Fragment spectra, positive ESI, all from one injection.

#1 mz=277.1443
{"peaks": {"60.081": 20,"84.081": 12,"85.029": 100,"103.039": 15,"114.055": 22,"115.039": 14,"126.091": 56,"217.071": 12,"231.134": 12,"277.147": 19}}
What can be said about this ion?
Low-mass fragments fit 126.091 C7H12NO+, 115.039 C5H7O3+, 114.055 C5H8NO2+, 103.039 C4H7O3+, 85.029 C4H5O2+, 84.081 C5H10N+, 60.081 C3H10N+. Commonly read as 85.029 (the acylcarnitine marker), though other structures fit. It comes off at 0.5 min.

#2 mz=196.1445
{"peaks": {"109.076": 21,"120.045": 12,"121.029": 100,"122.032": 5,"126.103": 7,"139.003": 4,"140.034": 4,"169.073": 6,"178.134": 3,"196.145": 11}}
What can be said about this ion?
The ion is C10H18N3O+. A better scan would help confirm this. Some main peaks are unassigned, so the spectrum may be mixed. It comes off at 0.6 min.

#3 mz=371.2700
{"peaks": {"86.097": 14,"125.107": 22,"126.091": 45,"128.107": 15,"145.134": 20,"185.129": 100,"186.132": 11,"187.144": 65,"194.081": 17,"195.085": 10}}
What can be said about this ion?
Low-mass fragments fit 145.134 C7H17N2O+, 128.107 C7H14NO+, 126.091 C7H12NO+, 125.107 C7H13N2+, 86.097 C5H12N+. Tentative formulas, best first: C23H35N2O2+ (72% of fragment height). It comes off at 0.7 min.

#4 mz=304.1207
{"peaks": {"60.081": [27, "C3H10N+"],"85.029": [96, "C4H5O2+"],"86.097": [80, "C5H12N+"],"122.027": [53, "C3H8NO2S+"],"125.060": [37, "C7H9O2+"],"132.102": [48, "C6H14NO2+"],"137.096": [51, "C9H13O+"],"143.070": [48, "C7H11O3+"],"165.091": [70, "C10H13O2+"],"183.102": [100, "C10H15O3+"]}}
Which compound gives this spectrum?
Ion formula probably C13H22NO5S+. It comes off at 1.1 min.

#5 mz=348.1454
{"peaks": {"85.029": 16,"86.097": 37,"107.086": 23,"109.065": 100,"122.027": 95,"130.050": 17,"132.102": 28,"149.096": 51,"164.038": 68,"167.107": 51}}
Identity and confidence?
Low-mass fragments fit 149.096 C10H13O+, 132.102 C6H14NO2+, 130.050 C5H8NO3+, 109.065 C7H9O+, 107.086 C8H11+, 86.097 C5H12N+, 85.029 C4H5O2+. Commonly read as 86.097 (leucine or isoleucine immonium), though other structures fit. It comes off at 1.4 min.

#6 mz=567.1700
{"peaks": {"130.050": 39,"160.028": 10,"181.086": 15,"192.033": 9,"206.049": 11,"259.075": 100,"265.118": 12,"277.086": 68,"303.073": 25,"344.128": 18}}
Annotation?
Low-mass fragments fit 130.050 C5H8NO3+. It comes off at 1.5 min.

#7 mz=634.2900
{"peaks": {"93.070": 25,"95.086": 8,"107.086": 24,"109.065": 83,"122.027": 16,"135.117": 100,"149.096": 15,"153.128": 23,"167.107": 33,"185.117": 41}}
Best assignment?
Tentative formulas, best first: C29H48NO12S+ (97% of fragment height). If C29H48NO12S+: assigned ions: 185.117 C10H17O3+, 167.107 C10H15O2+, 153.128 C10H17O+, 149.096 C10H13O+, 135.117 C10H15+, 122.027 C3H8NO2S+, 109.065 C7H9O+, 107.086 C8H11+, 95.086 C7H11+, 93.070 C7H9+. It comes off at 1.8 min.

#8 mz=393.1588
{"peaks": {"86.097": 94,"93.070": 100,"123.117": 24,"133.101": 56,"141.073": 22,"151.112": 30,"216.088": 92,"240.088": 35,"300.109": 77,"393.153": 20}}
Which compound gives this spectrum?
Low-mass fragments fit 151.112 C10H15O+, 133.101 C10H13+, 123.117 C9H15+, 93.070 C7H9+, 86.097 C5H12N+. Commonly read as 86.097 (leucine or isoleucine immonium), though other structures fit. It comes off at 1.9 min.

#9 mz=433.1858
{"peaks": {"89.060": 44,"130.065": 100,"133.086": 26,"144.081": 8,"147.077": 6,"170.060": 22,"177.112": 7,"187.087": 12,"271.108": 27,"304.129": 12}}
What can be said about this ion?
Low-mass fragments fit 147.077 C5H11N2O3+, 144.081 C10H10N+, 133.086 C6H13O3+, 130.065 C9H8N+, 89.060 C4H9O2+. Commonly read as 133.086 (polyethylene glycol unit), 130.065 (indole methylene), 89.060 (polyethylene glycol unit), though other structures fit. It comes off at 2.1 min.

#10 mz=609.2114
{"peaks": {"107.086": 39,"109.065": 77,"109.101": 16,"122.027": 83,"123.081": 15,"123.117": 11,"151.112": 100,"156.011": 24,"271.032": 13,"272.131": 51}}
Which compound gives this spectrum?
Low-mass fragments fit 151.112 C10H15O+, 123.117 C9H15+, 123.081 C8H11O+, 109.101 C8H13+, 109.065 C7H9O+, 107.086 C8H11+. It comes off at 2.1 min.

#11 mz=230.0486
{"peaks": {"83.086": [5, "C6H11+"],"108.021": 6,"127.021": [6, "C6H7OS+"],"133.101": 6,"145.134": 7,"155.016": [100, "C7H7O2S+ loss of C2H5NO2"],"182.045": [31, "C8H8NO4+ loss of CH4S"],"184.043": [6, "C8H10NO2S+ loss of CH2O2"],"194.154": 4,"212.165": 12}}
Best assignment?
Ion formula probably C9H12NO4S+. This spectrum alone may not be enough to confirm it. It comes off at 2.2 min.

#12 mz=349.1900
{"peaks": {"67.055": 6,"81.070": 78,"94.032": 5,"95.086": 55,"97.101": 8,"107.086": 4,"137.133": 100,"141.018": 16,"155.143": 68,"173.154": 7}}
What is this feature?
Low-mass fragments fit 173.154 C10H21O2+, 155.143 C10H19O+, 137.133 C10H17+, 97.101 C7H13+, 95.086 C7H11+, 81.070 C6H9+, 67.055 C5H7+. Tentative formulas, best first: C14H29N4O4S+ (97% of fragment height). It comes off at 2.8 min.

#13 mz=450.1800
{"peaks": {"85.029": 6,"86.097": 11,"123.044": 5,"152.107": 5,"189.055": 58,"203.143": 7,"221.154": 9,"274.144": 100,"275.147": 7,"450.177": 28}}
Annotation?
Low-mass fragments fit 152.107 C9H14NO+, 86.097 C5H12N+, 85.029 C4H5O2+. Tentative formulas, best first: C19H32NO9S+ (97% of fragment height). It comes off at 2.9 min.

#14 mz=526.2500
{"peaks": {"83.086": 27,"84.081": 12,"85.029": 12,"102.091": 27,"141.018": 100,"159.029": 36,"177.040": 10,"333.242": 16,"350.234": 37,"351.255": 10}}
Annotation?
Low-mass fragments fit 102.091 C5H12NO+, 85.029 C4H5O2+, 84.081 C5H10N+, 83.086 C6H11+. It comes off at 3.3 min.

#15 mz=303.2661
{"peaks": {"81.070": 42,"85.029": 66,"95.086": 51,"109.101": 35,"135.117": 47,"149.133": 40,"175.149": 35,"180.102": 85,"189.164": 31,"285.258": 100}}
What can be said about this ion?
Low-mass fragments fit 109.101 C8H13+, 95.086 C7H11+, 85.029 C4H5O2+, 81.070 C6H9+. It comes off at 4.2 min.

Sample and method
Organism or sample type: Homo sapiens
Mass spectrometer: Q Exactive
Preparation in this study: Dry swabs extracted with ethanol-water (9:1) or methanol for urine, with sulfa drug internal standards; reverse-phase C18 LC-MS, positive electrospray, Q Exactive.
Sample metadata: extract: methanol; clinical group: healthy; method: C18 positive ESI, Q Exactive; material: urine
Data set: Amerindians UrbanizationGradient
